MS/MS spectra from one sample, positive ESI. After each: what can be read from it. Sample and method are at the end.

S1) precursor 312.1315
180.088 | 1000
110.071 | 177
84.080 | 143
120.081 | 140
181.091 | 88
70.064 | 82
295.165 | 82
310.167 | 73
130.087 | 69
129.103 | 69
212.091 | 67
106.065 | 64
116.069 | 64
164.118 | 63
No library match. No formula scored well. Neutral losses: C5H8O4 to 180.088. By mass alone: 130.087 C6H12NO2+, 120.081 C8H10N+, 106.065 C7H8N+, 84.080 C5H10N+. Eluted at 3.3 min.

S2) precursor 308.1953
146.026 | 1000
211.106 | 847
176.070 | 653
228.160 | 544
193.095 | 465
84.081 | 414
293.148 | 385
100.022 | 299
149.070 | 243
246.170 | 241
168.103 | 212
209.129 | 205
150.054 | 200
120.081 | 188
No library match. No formula scored well. By mass alone: 120.081 C8H10N+, 84.081 C5H10N+. Possible markers: 120.081 (phenylalanine immonium), 84.081 (lysine or pipecolate immonium). Eluted at 3.7 min.

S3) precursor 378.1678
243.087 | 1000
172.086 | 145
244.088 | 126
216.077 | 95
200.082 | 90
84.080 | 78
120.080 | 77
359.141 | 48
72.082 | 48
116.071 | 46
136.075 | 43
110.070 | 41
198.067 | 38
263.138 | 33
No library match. No formula scored well. By mass alone: 120.080 C8H10N+, 84.080 C5H10N+. Eluted at 3.8 min.

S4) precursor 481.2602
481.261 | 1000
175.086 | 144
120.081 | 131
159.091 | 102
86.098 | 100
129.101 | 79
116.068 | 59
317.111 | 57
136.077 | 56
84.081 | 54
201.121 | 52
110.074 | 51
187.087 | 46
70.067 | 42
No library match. No formula scored well. By mass alone: 159.091 C10H11N2+, 120.081 C8H10N+, 84.081 C5H10N+. Possible markers: 159.091 (tryptophan immonium), 120.081 (phenylalanine immonium), 84.081 (lysine or pipecolate immonium). Eluted at 4.0 min.

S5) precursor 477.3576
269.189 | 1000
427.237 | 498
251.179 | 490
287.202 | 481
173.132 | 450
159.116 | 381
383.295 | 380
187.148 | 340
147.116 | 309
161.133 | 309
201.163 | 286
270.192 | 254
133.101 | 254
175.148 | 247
Tentative composition C29H49O5+. Estimated probability 0.76. Eluted at 5.8 min.
Annotated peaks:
m/z 383.295 C26H39O2+ (C3H10O3 lost)
m/z 251.179 C19H23+
m/z 201.163 C15H21+
m/z 187.148 C14H19+
m/z 175.148 C13H19+
m/z 173.132 C13H17+
m/z 161.133 C12H17+
m/z 159.116 C12H15+
m/z 147.116 C11H15+
m/z 133.101 C10H13+

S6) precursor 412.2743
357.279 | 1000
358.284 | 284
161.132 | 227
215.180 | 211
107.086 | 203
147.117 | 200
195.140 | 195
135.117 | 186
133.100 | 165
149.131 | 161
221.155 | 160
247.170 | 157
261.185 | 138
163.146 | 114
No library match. No formula scored well. By mass alone: 161.132 C12H17+, 149.131 C11H17+, 147.117 C11H15+, 135.117 C10H15+, 107.086 C8H11+. Eluted at 6.8 min.

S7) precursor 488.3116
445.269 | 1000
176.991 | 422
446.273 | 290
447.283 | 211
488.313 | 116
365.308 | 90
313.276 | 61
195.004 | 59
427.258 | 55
Probably LPE O-18:1, C23H48NO6P, as [M+Na]+. Estimated probability 0.70. Eluted at 7.8 min.
Annotated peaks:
m/z 488.313 C23H48NNaO6P+ (precursor)
m/z 447.283 C21H45NaO6P+ (C2H3N lost)
m/z 445.269 C21H43NaO6P+ (C2H5N lost)
m/z 427.258 C21H41NaO5P+ (C2H7NO lost)
m/z 176.991 C3H7NaO5P+

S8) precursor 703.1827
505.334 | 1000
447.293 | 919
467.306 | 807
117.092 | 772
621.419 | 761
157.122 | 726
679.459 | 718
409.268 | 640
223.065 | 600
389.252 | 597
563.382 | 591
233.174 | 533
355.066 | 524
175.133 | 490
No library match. No formula scored well. By mass alone: 157.122 C9H17O2+. Eluted at 10.2 min.

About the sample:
Source: Rattus norvegicus
MS platform: impact
Preparation in this study: Cecal contents weighed and extracted with added solvent in deep-well plate; C18 reversed-phase UHPLC, Bruker maXis Impact, positive mode LC-MS/MS.
Material: cecal content
Method: C18 reversed-phase UHPLC, positive mode, Bruker maXis Impact
